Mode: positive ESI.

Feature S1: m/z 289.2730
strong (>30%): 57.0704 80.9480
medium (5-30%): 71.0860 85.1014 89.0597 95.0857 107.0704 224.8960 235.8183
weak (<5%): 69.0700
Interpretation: Likely formula C17H36O3 ([M+H]+, ion C17H37O3+). This scan alone may not settle the call. Elutes at 5.2 min.
Possible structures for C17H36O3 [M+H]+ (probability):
- 2-(2-tridecoxyethoxy)ethanol, CCCCCCCCCCCCCOCCOCCO 0.41
- something else 0.59

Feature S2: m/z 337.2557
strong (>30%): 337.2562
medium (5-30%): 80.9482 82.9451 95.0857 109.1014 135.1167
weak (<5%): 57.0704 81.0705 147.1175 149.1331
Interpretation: Small ions: 149.1331 C11H17+, 147.1175 C11H15+, 135.1167 C10H15+, 109.1014 C8H13+, 95.0857 C7H11+, 81.0705 C6H9+, 57.0704 C4H9+. Elutes at 5.2 min.

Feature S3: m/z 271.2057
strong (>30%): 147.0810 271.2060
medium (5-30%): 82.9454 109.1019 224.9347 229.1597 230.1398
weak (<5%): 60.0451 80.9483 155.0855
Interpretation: Mass differences fit C3H6 to 229.1597. Best ion formula, uncertain: C19H27O+. Elutes at 5.3 min.

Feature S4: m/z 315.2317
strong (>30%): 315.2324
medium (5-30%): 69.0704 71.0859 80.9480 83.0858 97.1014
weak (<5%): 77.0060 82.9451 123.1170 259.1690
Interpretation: Mass differences fit C4H8 to 259.1690. Composition C21H31O2+; not identified further. Elutes at 5.4 min.
Possible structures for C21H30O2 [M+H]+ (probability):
- delta9-Tetrahydrocannabinol, CCCCCc1cc(O)c2c(c1)OC(C)(C)C1CCC(C)=CC21 0.14
- something else 0.86

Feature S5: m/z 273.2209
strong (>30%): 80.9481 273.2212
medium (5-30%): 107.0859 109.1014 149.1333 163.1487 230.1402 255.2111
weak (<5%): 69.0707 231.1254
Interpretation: Mass differences fit H2O to 255.2111. Best ion formula, uncertain: C19H29O+. Elutes at 5.5 min.

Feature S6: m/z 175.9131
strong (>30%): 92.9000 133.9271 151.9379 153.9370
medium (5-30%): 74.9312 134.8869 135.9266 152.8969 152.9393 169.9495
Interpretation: Likely inorganic or metal-containing ion. Elutes at 5.5 min.

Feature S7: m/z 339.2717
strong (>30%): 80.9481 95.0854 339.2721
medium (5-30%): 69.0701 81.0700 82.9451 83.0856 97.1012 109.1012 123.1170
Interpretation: Small ions: 123.1170 C9H15+, 109.1012 C8H13+, 97.1012 C7H13+, 95.0854 C7H11+, 83.0856 C6H11+, 81.0700 C6H9+, 69.0701 C5H9+. Elutes at 5.6 min.

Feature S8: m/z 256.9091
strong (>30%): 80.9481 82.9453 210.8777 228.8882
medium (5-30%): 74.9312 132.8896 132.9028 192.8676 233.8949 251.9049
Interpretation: Likely inorganic or metal-containing ion. Elutes at 5.7 min.

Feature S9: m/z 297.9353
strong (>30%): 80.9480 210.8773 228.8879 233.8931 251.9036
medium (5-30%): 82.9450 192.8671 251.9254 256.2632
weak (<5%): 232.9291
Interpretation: Likely inorganic or metal-containing ion. Elutes at 5.7 min.

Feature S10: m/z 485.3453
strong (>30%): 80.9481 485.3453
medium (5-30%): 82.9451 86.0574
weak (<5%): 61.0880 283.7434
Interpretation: Composition C25H50NaO7+; not identified further. Another ion of the same compound would help confirm this. Elutes at 5.8 min.

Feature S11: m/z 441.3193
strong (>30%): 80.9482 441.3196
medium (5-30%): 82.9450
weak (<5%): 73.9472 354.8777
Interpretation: Composition C23H46NaO6+; not identified further. Another ion of the same compound would help confirm this. Elutes at 5.8 min.

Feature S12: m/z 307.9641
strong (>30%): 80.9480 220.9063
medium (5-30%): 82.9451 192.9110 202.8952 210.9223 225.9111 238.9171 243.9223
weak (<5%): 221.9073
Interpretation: Likely inorganic or metal-containing ion. Elutes at 5.9 min.

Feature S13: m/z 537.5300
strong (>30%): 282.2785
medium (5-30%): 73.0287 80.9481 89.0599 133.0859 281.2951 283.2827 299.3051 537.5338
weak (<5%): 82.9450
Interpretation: Small ions: 89.0599 C4H9O2+, 73.0287 C3H5O2+. Elutes at 5.9 min.

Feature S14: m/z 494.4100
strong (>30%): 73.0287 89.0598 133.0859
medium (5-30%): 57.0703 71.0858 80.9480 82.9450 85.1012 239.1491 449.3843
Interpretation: Small ions: 89.0598 C4H9O2+, 85.1012 C6H13+, 73.0287 C3H5O2+, 71.0858 C5H11+, 57.0703 C4H9+. Elutes at 5.9 min.

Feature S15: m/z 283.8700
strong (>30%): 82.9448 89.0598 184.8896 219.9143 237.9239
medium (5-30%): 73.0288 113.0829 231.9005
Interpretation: Likely inorganic or metal-containing ion. Elutes at 6.0 min.

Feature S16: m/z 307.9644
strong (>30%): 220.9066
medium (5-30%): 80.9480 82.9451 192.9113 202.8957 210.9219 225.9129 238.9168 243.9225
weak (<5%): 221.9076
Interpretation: Likely inorganic or metal-containing ion. Elutes at 6.4 min.

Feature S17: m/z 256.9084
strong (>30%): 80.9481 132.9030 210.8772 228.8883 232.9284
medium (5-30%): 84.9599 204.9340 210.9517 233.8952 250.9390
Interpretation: Likely inorganic or metal-containing ion. Elutes at 6.6 min.

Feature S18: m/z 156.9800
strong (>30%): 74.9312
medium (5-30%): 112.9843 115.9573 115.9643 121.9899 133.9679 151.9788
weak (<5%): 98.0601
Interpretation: Likely inorganic or metal-containing ion. Elutes at 6.6 min.

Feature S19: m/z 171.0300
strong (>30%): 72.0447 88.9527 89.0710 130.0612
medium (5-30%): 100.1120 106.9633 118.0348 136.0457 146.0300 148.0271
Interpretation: Unknown. Elutes at 6.6 min.

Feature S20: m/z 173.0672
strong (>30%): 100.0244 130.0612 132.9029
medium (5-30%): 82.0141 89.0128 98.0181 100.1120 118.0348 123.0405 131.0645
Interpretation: Mass differences fit HNCO to 130.0612. Elutes at 6.7 min.

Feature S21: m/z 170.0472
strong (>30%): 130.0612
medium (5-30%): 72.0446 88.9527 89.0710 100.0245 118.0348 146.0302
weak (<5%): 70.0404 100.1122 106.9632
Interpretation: Unassigned. Elutes at 6.7 min.

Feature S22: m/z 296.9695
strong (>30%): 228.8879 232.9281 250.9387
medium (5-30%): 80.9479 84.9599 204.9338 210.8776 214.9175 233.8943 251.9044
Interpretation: Likely inorganic or metal-containing ion. Elutes at 6.7 min.

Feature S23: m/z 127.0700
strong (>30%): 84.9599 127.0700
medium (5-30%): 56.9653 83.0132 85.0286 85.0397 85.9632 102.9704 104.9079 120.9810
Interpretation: No confident match or formula. Elutes at 6.9 min.

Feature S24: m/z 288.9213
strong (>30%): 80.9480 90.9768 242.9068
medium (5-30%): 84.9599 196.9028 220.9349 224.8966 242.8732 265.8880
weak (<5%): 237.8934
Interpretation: Likely inorganic or metal-containing ion. Elutes at 6.9 min.

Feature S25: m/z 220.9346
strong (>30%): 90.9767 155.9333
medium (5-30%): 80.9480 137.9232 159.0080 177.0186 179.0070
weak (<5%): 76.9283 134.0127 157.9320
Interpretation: Likely inorganic or metal-containing ion. Elutes at 6.9 min.

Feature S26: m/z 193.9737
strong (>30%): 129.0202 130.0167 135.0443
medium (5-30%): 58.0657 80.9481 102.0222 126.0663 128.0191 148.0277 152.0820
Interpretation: Unknown. Elutes at 6.9 min.

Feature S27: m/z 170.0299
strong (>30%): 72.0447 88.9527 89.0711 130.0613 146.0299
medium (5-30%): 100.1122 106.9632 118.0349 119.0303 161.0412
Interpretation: Unassigned. Elutes at 7.1 min.

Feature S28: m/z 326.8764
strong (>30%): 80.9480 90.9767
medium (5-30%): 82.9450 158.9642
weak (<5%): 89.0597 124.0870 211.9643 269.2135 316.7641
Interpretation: Likely inorganic or metal-containing ion. Elutes at 8.0 min.

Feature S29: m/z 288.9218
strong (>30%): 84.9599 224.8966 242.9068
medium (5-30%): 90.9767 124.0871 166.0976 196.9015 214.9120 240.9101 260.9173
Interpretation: Likely inorganic or metal-containing ion. Elutes at 8.2 min.

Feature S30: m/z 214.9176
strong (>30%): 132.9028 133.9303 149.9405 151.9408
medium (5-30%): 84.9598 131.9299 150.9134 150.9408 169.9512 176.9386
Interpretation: Likely inorganic or metal-containing ion. This scan alone may not settle the call. Elutes at 8.2 min.

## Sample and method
Source given for the study: environmental samples
Mass spectrometer: Q Exactive
Preparation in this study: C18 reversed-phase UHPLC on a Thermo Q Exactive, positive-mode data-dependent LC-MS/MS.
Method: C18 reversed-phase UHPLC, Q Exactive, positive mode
Title: EMP 500 Metabolomics
